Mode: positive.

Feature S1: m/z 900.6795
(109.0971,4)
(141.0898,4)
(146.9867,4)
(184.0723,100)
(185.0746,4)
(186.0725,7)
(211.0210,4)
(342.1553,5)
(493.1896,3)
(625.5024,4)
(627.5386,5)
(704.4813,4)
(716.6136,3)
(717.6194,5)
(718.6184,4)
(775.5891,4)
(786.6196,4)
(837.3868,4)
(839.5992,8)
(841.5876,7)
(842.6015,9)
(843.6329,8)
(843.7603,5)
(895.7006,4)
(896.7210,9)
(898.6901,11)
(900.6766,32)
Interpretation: Tentatively the lipid PC O-46:8 (C54H94NO7P, [M+H]+). A better scan would help confirm this. Confidence 0.69. RT = 9.5 min.
Peaks: m/z 141.0898 C8H13O2+ | m/z 184.0723 C5H15NO4P+ | m/z 842.6015 C50H85NO7P+ loss of C4H10 | m/z 900.6766 C54H95NO7P+ precursor

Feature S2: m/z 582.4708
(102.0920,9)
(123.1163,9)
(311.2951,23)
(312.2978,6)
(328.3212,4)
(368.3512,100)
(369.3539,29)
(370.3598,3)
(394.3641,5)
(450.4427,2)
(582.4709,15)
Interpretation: Tentative composition C34H64NO6+. A better scan would help confirm this. Confidence 0.77. RT = 9.6 min.
Peaks: m/z 102.0920 C5H12NO+ | m/z 123.1163 C9H15+ | m/z 328.3212 C20H42NO2+ | m/z 368.3512 C23H46NO2+ | m/z 582.4709 C34H64NO6+ precursor

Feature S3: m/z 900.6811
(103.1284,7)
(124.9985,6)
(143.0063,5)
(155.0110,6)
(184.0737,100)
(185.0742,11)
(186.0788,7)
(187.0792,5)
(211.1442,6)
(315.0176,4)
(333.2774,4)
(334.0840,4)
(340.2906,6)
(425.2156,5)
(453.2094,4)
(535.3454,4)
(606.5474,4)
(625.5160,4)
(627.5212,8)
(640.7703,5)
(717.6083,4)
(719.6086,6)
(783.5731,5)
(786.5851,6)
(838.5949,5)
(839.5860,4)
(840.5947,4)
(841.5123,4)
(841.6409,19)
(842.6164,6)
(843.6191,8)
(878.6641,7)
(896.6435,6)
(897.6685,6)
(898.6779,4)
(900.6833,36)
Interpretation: Tentative composition C54H95NO7P+. A better scan would help confirm this. RT = 9.6 min

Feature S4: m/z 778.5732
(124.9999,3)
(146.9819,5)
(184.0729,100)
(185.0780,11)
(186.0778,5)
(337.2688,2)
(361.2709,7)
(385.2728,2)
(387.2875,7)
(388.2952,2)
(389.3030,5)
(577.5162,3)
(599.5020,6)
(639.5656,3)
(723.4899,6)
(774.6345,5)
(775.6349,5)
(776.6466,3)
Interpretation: C45H81NO7P+; most likely C45H80NO7P as [M+H]+. No structure assigned. Confidence 0.76. RT = 9.7 min.
Peaks: m/z 184.0729 C5H15NO4P+ | m/z 387.2875 C25H39O3+ | m/z 389.3030 C25H41O3+ | m/z 599.5020 C39H67O4+

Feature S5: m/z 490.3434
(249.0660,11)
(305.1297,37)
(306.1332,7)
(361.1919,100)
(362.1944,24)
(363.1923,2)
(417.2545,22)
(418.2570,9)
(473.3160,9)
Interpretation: Tentative composition C29H49NO3P+. A better scan would help confirm this. Confidence 0.77. RT = 9.8 min.
Candidates for C29H45O3P [M+NH4]+, with the chance of each: 0.29 bis(2,4-ditert-butylphenyl) methyl phosphite, COP(Oc1ccc(C(C)(C)C)cc1C(C)(C)C)Oc1ccc(C(C)(C)C)cc1C(C)(C)C | 0.08 CC(C)(C)c1ccc(OP(C)(=O)Oc2ccc(C(C)(C)C)cc2C(C)(C)C)c(C(C)(C)C)c1 | 0.63 none of these
Peaks: m/z 249.0660 C13H14O3P+ | m/z 305.1297 C17H22O3P+ | m/z 361.1919 C21H30O3P+ | m/z 417.2545 C25H38O3P+ loss of C4H11N | m/z 473.3160 C29H46O3P+ loss of NH3

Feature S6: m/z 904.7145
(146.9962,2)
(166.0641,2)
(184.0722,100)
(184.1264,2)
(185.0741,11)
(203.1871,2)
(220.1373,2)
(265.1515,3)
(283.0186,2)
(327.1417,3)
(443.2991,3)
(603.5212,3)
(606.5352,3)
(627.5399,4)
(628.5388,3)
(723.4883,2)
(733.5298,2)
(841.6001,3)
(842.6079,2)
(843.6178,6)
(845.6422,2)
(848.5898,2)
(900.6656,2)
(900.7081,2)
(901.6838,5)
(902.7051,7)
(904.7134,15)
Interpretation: C54H99NO7P+; most likely C54H98NO7P as [M+H]+. No structure assigned. Class: Glycerophospholipids. Confidence 0.86. RT = 10.0 min.
Peaks: m/z 184.0722 C5H15NO4P+ | m/z 904.7134 C54H99NO7P+ precursor

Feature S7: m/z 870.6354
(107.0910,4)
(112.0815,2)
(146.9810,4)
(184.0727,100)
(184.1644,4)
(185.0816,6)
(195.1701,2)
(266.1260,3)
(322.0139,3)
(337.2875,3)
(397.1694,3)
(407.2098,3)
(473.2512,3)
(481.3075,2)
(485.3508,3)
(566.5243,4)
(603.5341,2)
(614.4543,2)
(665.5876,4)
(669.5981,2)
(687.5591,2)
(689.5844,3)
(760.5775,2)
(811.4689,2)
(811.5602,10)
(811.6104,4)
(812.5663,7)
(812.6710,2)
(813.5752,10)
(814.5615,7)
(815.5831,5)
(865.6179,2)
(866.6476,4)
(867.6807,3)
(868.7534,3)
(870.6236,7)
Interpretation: Tentative composition C52H89NO7P+. Confidence 0.58. RT = 10.0 min.
Peaks: m/z 184.0727 C5H15NO4P+ | m/z 811.5602 C49H80O7P+ loss of C3H9N | m/z 813.5752 C49H82O7P+ loss of C3H7N

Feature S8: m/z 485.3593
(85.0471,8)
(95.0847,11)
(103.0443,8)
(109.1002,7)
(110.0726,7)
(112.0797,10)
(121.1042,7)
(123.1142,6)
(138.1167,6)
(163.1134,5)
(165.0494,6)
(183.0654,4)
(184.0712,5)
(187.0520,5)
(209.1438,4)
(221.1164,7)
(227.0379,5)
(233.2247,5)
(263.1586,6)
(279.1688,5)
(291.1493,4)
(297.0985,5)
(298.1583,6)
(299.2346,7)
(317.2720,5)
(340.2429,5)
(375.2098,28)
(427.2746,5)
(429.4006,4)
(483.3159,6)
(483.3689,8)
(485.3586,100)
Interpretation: Tentative composition C31H49O4+. A better scan would help confirm this. RT = 10.0 min

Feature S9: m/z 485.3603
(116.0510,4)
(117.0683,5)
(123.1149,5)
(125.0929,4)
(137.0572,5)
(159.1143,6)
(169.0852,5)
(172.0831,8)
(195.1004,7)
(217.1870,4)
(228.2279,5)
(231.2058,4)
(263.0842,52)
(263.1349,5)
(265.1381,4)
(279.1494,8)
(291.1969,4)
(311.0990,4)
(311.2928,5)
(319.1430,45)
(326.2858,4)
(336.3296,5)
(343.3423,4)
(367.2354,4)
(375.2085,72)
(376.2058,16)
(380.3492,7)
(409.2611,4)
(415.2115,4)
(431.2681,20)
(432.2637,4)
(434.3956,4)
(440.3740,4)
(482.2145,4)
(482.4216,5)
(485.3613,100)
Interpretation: Tentative composition C31H49O4+. A better scan would help confirm this. Much of the strong signal is not assigned to this ion. RT = 10.0 min

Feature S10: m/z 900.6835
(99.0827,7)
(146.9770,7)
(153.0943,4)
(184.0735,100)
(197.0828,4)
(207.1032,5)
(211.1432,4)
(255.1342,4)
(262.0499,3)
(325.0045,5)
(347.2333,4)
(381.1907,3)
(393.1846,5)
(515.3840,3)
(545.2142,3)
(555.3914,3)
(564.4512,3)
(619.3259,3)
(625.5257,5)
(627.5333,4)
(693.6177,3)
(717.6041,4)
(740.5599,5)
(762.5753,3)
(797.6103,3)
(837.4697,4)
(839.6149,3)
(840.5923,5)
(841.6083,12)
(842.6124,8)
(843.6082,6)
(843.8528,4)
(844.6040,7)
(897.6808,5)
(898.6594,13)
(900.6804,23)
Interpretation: Tentative composition C54H95NO7P+. A better scan would help confirm this. Confidence 0.73. RT = 10.1 min.
Peaks: m/z 184.0735 C5H15NO4P+ | m/z 393.1846 C28H25O2+ | m/z 627.5333 C41H71O4+ | m/z 841.6083 C51H86O7P+ loss of C3H9N | m/z 900.6804 C54H95NO7P+ precursor

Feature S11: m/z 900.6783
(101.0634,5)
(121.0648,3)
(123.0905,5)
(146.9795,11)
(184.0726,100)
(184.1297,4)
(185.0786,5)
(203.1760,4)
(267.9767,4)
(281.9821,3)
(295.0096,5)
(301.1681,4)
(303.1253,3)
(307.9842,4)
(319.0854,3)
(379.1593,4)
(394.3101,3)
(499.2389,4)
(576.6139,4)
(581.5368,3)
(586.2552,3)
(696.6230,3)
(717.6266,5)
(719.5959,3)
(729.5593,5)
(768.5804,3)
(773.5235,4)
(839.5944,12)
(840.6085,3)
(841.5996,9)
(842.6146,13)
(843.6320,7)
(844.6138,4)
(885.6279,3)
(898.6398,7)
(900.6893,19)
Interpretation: Tentative composition C54H95NO7P+. A better scan would help confirm this. Confidence 0.72. RT = 10.1 min.
Peaks: m/z 184.0726 C5H15NO4P+ | m/z 717.6266 C46H86O3P+ | m/z 842.6146 C51H87O7P+• | m/z 900.6893 C54H95NO7P+ precursor

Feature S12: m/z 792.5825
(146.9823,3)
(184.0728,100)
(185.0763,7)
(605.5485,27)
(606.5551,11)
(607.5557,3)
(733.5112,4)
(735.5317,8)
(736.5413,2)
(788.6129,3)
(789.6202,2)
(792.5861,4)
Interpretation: Formula: undetermined. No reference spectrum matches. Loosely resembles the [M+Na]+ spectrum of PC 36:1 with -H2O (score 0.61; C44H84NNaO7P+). RT = 10.1 min

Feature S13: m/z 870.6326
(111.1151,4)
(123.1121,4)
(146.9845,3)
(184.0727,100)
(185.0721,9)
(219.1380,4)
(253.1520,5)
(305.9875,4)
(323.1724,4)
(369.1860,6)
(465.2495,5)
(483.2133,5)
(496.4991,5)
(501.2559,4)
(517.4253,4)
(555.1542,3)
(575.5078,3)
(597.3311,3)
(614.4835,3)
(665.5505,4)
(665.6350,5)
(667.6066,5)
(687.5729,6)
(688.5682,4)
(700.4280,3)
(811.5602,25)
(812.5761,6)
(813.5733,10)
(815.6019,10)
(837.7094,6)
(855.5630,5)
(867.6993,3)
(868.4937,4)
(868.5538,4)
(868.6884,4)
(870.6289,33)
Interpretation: Tentatively the lipid PC 44:7 (C52H90NO8P, [M+H-H2O]+). A better scan would help confirm this. Confidence 0.64. RT = 10.2 min.
Peaks: m/z 184.0727 C5H15NO4P+ | m/z 665.5505 C44H73O4+ | m/z 811.5602 C49H80O7P+ loss of C3H9N | m/z 813.5733 C49H82O7P+ loss of C3H7N | m/z 870.6289 C52H89NO7P+ precursor

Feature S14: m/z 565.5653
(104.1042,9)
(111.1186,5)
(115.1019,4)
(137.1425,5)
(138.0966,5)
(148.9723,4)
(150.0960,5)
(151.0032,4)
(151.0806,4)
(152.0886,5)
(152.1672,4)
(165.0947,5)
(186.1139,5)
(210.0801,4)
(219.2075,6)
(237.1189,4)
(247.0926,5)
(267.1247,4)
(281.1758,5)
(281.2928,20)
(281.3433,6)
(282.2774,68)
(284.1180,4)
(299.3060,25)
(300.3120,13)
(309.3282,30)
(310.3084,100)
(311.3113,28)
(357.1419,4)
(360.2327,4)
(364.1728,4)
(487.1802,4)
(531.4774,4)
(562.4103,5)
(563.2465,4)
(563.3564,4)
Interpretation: [M+H]+ of C36H72N2O2; a weak lead is N-[2-(hexadecanoylamino)ethyl]octadecanamide, CCCCCCCCCCCCCCCCCC(=O)NCCNC(=O)CCCCCCCCCCCCCCC or something close to it. A better scan would help confirm this. Confidence 0.69. RT = 10.4 min.
Candidates for C36H72N2O2 [M+H]+, with the chance of each: 0.69 N-[2-(hexadecanoylamino)ethyl]octadecanamide, CCCCCCCCCCCCCCCCCC(=O)NCCNC(=O)CCCCCCCCCCCCCCC | 0.31 none of these
Peaks: m/z 282.2774 C18H36NO+ | m/z 310.3084 C20H40NO+

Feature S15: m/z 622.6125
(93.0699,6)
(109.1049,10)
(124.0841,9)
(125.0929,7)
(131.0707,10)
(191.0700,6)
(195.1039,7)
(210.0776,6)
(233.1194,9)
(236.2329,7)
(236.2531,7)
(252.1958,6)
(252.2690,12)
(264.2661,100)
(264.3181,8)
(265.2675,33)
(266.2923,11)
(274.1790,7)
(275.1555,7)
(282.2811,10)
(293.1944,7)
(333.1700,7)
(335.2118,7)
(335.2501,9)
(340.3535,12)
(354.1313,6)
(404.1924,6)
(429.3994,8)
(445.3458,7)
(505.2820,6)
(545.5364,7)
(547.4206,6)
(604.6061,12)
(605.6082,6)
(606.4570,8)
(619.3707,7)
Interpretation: The ion is C40H80NO3+. RT = 10.4 min

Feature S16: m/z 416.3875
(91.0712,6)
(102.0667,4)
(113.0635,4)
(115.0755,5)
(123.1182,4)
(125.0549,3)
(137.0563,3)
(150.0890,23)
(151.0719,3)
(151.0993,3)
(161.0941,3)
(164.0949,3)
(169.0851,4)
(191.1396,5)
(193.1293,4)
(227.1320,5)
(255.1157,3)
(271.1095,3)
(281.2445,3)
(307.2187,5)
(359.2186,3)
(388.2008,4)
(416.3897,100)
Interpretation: Tentative composition C28H50NO+. A better scan would help confirm this. RT = 10.5 min

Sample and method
Species: Homo sapiens
Instrument: maXis
Material: sputum
Extract: ethyl acetate and methanol
Method: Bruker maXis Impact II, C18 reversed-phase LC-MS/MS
Clinical group: cystic fibrosis
Dataset: Longitudinal CF Sputum Samples
MassIVE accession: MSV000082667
